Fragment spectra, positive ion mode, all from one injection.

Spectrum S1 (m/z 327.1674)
dominant (over 20%): 148.0732 [C7H11NNaO+] 202.0838 [C10H13NNaO2+]
intermediate (5 to 20%): 110.0714 203.0866 327.1674 [precursor]
minor (up to 5%): 77.9525 160.0748 161.0793 184.0736 [C10H11NNaO+] 211.1527
What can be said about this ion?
Ion formula probably C17H24N2NaO3+. Elutes at 3.3 min.

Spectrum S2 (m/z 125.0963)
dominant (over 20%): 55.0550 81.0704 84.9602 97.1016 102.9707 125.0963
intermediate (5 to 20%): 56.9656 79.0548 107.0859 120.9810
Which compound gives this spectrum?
Ion C8H13O+, likely [M+H]+ of C8H12O; structure open. Elutes at 3.2 min.

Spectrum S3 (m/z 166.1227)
dominant (over 20%): 84.9602 107.0859 [C8H11+ (C2H5NO lost)] 120.0809 [C8H10N+ (C2H6O lost)] 138.1278 [C9H16N+ (CO lost)] 166.1226 [precursor]
intermediate (5 to 20%): 93.0703 [C7H9+ (C3H7NO lost)] 98.0606 [C5H8NO+ (C5H8 lost)] 102.9706 106.0655 [C7H8N+ (C3H8O lost)] 121.1014 [C9H13+ (CH3NO lost)]
What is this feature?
Ion formula C10H16NO+; adduct and structure open. Elutes at 3.0 min.

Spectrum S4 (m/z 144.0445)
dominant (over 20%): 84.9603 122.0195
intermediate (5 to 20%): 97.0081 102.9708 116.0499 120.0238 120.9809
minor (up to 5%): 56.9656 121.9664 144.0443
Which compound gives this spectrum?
Ion formula probably C9H6NO+. A better scan would help confirm this. Some main peaks are unassigned, so the spectrum may be mixed. Elutes at 3.1 min.

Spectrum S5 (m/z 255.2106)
dominant (over 20%): 173.1326 [C13H17+ (C6H10 lost)] 255.2106 [precursor]
intermediate (5 to 20%): 81.0705 [C6H9+] 95.0862 [C7H11+] 121.0289 121.1015 [C9H13+] 135.1166 [C10H15+] 145.1011 [C11H13+] 147.1171 [C11H15+] 159.1173 [C12H15+ (C7H12 lost)]
Annotation?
Ion formula probably C19H27+. Elutes at 2.9 min.

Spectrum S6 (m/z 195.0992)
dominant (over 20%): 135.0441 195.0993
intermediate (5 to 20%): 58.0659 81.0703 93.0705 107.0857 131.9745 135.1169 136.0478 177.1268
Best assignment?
Ion formula probably C7H11N6O+. Possibly formed in the source. Elutes at 3.3 min.

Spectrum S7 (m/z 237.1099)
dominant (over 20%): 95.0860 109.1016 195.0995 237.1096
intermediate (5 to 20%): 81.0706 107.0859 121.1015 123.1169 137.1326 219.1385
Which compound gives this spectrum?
Neutral losses: C2H2O to 195.0995. Small ions: 137.1326 C10H17+, 123.1169 C9H15+, 121.1015 C9H13+, 109.1016 C8H13+, 107.0859 C8H11+, 95.0860 C7H11+. No formula scored well. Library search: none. Elutes at 3.4 min.

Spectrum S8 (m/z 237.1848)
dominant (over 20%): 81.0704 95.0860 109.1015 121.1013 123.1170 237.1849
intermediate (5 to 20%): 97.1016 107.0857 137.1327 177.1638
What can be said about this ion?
Neutral losses: C2H4O2 to 177.1638. Small ions: 137.1327 C10H17+, 123.1170 C9H15+, 121.1013 C9H13+, 109.1015 C8H13+, 107.0857 C8H11+, 97.1016 C7H13+, 95.0860 C7H11+, 81.0704 C6H9+. No formula scored well. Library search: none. Elutes at 3.2 min.

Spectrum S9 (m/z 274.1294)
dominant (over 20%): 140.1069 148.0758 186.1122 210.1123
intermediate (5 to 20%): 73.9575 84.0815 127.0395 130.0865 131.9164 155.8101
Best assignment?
Small ions: 140.1069 C8H14NO+, 130.0865 C6H12NO2+, 127.0395 C6H7O3+. No formula scored well. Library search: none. Elutes at 3.0 min.

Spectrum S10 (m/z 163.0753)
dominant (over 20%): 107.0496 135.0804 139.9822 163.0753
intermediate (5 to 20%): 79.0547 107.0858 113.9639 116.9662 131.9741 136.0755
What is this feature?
Ion formula C10H11O2+; adduct and structure open. Elutes at 3.3 min.

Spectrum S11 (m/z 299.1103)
dominant (over 20%): 101.0601 [C5H9O2+] 195.0628 [C8H12NaO4+] 199.1233 213.0731 [C8H14NaO5+ (C4H6O2 lost)] 299.1109 [precursor]
intermediate (5 to 20%): 55.0552 [C4H7+] 145.1018 [C11H13+] 157.0615 161.0087 [C5H5O6+] 169.1021
What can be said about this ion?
Tentatively 3R-[3R-(3R-Hydroxybutyryloxy)-butyryloxy)buteric acid, CC(O)CC(=O)OC(C)CC(=O)OC(C)CC(=O)O (C12H20O7, [M+Na]+). A better scan would help confirm this. Elutes at 3.1 min.
Ranked candidates for C12H20O7 [M+Na]+: 0.52 3R-[3R-(3R-Hydroxybutyryloxy)-butyryloxy)buteric acid, CC(O)CC(=O)OC(C)CC(=O)OC(C)CC(=O)O; 0.03 2-[3-(4-hydroxybutanoyloxy)butanoyloxy]butanoic acid, CCC(OC(=O)CC(C)OC(=O)CCCO)C(=O)O; 0.45 not listed

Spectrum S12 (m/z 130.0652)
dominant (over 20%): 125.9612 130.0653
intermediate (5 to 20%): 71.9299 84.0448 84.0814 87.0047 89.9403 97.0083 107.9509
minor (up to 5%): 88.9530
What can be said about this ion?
Ion formula probably C9H8N+. Elutes at 3.2 min.

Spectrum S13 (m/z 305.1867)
dominant (over 20%): 180.1019 [C10H14NO2+]
intermediate (5 to 20%): 81.0705 [C6H9+] 83.0863 [C6H11+] 126.0917 [C7H12NO+] 159.1170 [C12H15+] 181.1035 269.1893 287.2021
minor (up to 5%): 95.0859 [C7H11+] 166.0862 [C9H12NO2+]
Best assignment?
Ion formula probably C17H25N2O3+. A better scan would help confirm this. Elutes at 3.0 min.

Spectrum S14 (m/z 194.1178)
dominant (over 20%): 135.0441 [C8H7O2+ (C3H9N lost)] 194.1172 [precursor]
intermediate (5 to 20%): 58.0659 [C3H8N+] 133.1009 [C10H13+ (CH3NO2 lost)] 135.0803 [C9H11O+ (C2H5NO lost)] 138.1273 [C9H16N+ (C2O2 lost)] 147.1169 157.1008 166.1226 [C10H16NO+ (CO lost)] 175.1117
What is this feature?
Ion formula probably C11H16NO2+. A better scan would help confirm this. Elutes at 3.2 min.
Ranked candidates for C11H16NO2 [M]+: 0.15 (4-carboxyphenyl)methyl-trimethylazanium, C[N+](C)(C)Cc1ccc(C(=O)O)cc1; 0.85 not listed

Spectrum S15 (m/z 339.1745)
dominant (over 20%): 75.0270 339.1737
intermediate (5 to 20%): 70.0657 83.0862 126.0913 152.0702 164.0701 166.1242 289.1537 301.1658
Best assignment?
Small ions: 126.0913 C7H12NO+, 70.0657 C4H8N+. No formula scored well. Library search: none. Elutes at 3.3 min.

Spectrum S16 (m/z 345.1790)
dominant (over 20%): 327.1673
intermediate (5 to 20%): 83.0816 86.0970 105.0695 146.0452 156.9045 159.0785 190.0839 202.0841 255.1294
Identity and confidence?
Small ions: 146.0452 C5H8NO4+, 86.0970 C5H12N+. No formula scored well. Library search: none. Elutes at 3.4 min.

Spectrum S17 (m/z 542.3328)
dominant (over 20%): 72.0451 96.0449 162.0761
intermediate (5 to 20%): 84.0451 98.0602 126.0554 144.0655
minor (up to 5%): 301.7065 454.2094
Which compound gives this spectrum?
Small ions: 144.0655 C6H10NO3+, 126.0554 C6H8NO2+, 98.0602 C5H8NO+, 96.0449 C5H6NO+. No formula scored well. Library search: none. Elutes at 3.1 min.

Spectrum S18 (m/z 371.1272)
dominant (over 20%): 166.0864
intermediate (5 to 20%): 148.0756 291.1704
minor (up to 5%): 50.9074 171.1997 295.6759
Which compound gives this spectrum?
Neutral losses: SO3 to 291.1704. Tentative formulas, best first: C16H23N2O6S+ 0.56. The first would be C16H22N2O6S as [M+H]+. If C16H23N2O6S+: peaks explained: 291.1704 C16H23N2O3+, 166.0864 C9H12NO2+, 148.0756 C9H10NO+. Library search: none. Elutes at 3.0 min.

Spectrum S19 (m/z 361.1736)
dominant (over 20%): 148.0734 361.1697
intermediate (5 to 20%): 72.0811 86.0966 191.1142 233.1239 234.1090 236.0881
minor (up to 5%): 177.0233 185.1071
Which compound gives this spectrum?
Small ions: 86.0966 C5H12N+, 72.0811 C4H10N+. Often a marker: 86.0966 (leucine or isoleucine immonium); isomers are possible. No formula scored well. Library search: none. Elutes at 2.9 min.

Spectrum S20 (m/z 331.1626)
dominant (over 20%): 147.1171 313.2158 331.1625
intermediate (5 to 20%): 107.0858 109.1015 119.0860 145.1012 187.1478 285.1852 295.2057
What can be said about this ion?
Small ions: 147.1171 C11H15+, 145.1012 C11H13+, 119.0860 C9H11+, 109.1015 C8H13+, 107.0858 C8H11+. No formula scored well. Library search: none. Elutes at 3.3 min.

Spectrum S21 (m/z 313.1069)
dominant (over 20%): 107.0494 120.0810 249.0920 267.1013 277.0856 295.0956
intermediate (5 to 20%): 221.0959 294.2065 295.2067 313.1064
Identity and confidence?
Neutral losses: 2 H2O to 277.0856, CH2O2 to 267.1013, CH2O2 + H2O to 249.0920. Small ions: 120.0810 C8H10N+, 107.0494 C7H7O+. Often a marker: 120.0810 (phenylalanine immonium); isomers are possible. No formula scored well. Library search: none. Elutes at 3.4 min.

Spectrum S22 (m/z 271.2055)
dominant (over 20%): 145.1014 [C11H13+] 253.1945 271.2058 [precursor]
intermediate (5 to 20%): 81.0706 [C6H9+] 95.0860 [C7H11+] 147.1168 [C11H15+] 157.1011 [C12H13+] 159.1171 [C12H15+] 161.1327 [C12H17+] 197.1325 [C15H17+ (C4H10O lost)]
Identity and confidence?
Ion formula C19H27O+; adduct and structure open. Likely class: Steroids and steroid derivatives. Elutes at 3.1 min.
Ranked candidates: 0.19 CC12CCC3C(CCC4CC(O)CCC43C)C1C=CC2=O as [M+H-H2O]+; 0.08 CC12CCC3C(CCC4=CCCCC43C)C1CC(O)C2=O as [M+H-H2O]+; 0.07 CC12CCC3C(CCC4CC=CCC43C)C1C=CC2=O as [M+H]+; 0.66 not listed

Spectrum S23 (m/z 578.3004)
dominant (over 20%): 86.0970 [C5H12N+] 120.0809 [C8H10N+] 231.1127 [C13H15N2O2+] 344.1972
intermediate (5 to 20%): 160.0425 [C6H10NO2S+] 199.1805 [C11H23N2O+] 205.0642 225.1234 [C11H17N2O3+] 227.1754 [C12H23N2O2+] 352.1327 [C16H22N3O4S+]
What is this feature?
Ion formula probably C28H44N5O6S+. Elutes at 3.4 min.

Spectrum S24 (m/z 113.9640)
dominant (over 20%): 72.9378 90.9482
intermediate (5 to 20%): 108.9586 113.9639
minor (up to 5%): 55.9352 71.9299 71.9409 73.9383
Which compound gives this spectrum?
Reads as iron adduct ion (FeC2H4NO+). Elutes at 3.3 min.

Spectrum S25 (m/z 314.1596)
dominant (over 20%): 83.0861 [C6H11+] 126.0914 [C7H12NO+]
intermediate (5 to 20%): 55.0550 [C4H7+] 196.1336 [C11H18NO2+] 236.1280 [C13H18NO3+ (C2H6O3 lost)] 237.1599 250.1431 278.1378 296.1494 [C15H22NO5+ (H2O lost)] 314.1611 [precursor]
What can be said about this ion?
Ion formula C15H24NO6+; adduct and structure open. A better scan would help confirm this. Elutes at 3.3 min.

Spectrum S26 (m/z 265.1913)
dominant (over 20%): 55.0551 [C4H7+] 101.0601 [C5H9O2+] 120.0810 [C8H10N+] 165.1387 [C10H17N2+] 265.1911 [precursor]
intermediate (5 to 20%): 83.0496 [C5H7O+] 109.0763 [C6H9N2+] 182.0502
minor (up to 5%): 135.0803 [C9H11O+] 209.1286 [C11H17N2O2+ (C4H8 lost)]
Which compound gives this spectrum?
Ion formula probably C15H25N2O2+. Elutes at 3.0 min.

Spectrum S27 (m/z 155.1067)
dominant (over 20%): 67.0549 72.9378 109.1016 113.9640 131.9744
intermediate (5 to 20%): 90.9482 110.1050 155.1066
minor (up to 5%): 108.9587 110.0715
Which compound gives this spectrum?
Ion C9H15O2+, likely [M+H]+ of C9H14O2; structure open. Some main peaks are unassigned, so the spectrum may be mixed. Elutes at 3.3 min.

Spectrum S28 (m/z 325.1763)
dominant (over 20%): 83.0861 [C6H11+] 126.0915 [C7H12NO+]
intermediate (5 to 20%): 55.0550 [C4H7+] 165.0547 [C9H9O3+] 182.0810 [C9H12NO3+] 229.0377
minor (up to 5%): 127.0950 164.0710 [C9H10NO2+] 183.0648 [C9H11O4+] 200.0921 [C9H14NO4+]
Best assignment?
Ion formula probably C16H25N2O5+. Elutes at 2.9 min.

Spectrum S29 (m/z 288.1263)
dominant (over 20%): 242.1211 [C12H20NO2S+ (CH2O2 lost)] 288.1273 [precursor]
intermediate (5 to 20%): 95.0862 [C7H11+] 133.1018 [C10H13+] 135.8576 164.0701 [C9H10NO2+] 201.0947 [C10H17O2S+ (C3H5NO2 lost)] 243.1245 253.1975 271.2079
Which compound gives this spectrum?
Ion C13H22NO4S+, likely [M+H]+ of C13H21NO4S; structure open. Likely class: Carboxylic acids and derivatives. Elutes at 3.1 min.

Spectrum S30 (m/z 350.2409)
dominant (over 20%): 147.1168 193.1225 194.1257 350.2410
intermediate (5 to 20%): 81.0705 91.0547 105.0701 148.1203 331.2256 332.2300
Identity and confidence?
Ion formula probably C21H33O4+. What was isolated is the M+1 isotope of that ion. Elutes at 3.1 min.

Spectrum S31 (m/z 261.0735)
dominant (over 20%): 113.0575 [C4H10NaO2+] 261.0735 [precursor]
intermediate (5 to 20%): 81.0705 [C6H9+] 171.0055 196.1698 214.1799
minor (up to 5%): 75.9616 180.1031
Which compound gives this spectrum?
Ion formula probably C12H14NaO5+. A better scan would help confirm this. Elutes at 3.2 min.
Ranked candidates for C12H14O5 [M+Na]+: 0.11 2-(4-hydroxybutoxycarbonyl)benzoic acid, O=C(O)c1ccccc1C(=O)OCCCCO; 0.06 2-(3-hydroxybutoxycarbonyl)benzoic acid, CC(O)CCOC(=O)c1ccccc1C(=O)O; 0.04 2-(2-hydroxybutoxycarbonyl)benzoic acid, CCC(O)COC(=O)c1ccccc1C(=O)O; 0.79 not listed

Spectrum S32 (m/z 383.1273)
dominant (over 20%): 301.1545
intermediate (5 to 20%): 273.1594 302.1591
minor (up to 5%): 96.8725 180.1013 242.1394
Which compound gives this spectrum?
Tentative formulas, best first: C17H23N2O6S+ 0.14. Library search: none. Elutes at 3.0 min.

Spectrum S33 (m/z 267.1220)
dominant (over 20%): 207.1014 [C12H15O3+ (C2H4O2 lost)] 245.0687
intermediate (5 to 20%): 149.0961 [C10H13O+] 161.0960 [C11H13O+] 208.1049 221.1169 [C13H17O3+ (CH2O2 lost)] 227.0593 249.1124 [C14H17O4+ (H2O lost)] 263.0803 267.1205 [precursor]
Annotation?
Ion formula probably C14H19O5+. Another ion of the same compound would help confirm this. Elutes at 3.2 min.

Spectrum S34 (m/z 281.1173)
dominant (over 20%): 107.0495 [C7H7O+] 133.0651 [C9H9O+] 187.0756 [C12H11O2+ (C6H6O lost)] 263.1059 281.1161 [precursor]
intermediate (5 to 20%): 125.0961 145.0650 [C10H9O+] 161.0594 [C10H9O2+] 239.1059
minor (up to 5%): 235.1116 [C17H15O+ (CH2O2 lost)]
What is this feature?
Ion formula C18H17O3+; adduct and structure open. Elutes at 3.3 min.
Ranked candidates: 0.24 Enterolactone, O=C1OCC(Cc2cccc(O)c2)C1Cc1cccc(O)c1 as [M+H-H2O]+; 0.09 O=CC(=Cc1ccc(O)cc1)CC=Cc1ccc(O)cc1 as [M+H]+; 0.67 not listed

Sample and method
Source: Rattus norvegicus
Mass spectrometer: Q Exactive
Preparation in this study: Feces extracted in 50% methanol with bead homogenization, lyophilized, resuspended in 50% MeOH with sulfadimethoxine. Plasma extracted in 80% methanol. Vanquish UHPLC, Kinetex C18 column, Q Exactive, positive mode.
Time: time point 4
Strain: Sprague Dawley
Material: feces
Extract: methanol-water methanol-water (1:1)
Treatment: control diet
Sleep: sleep deprivation
Latitude and longitude as deposited: 42.06 N, 87.67 W
Method: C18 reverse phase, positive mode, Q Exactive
Title: ONR Primary - Stool and Plasma
Tags: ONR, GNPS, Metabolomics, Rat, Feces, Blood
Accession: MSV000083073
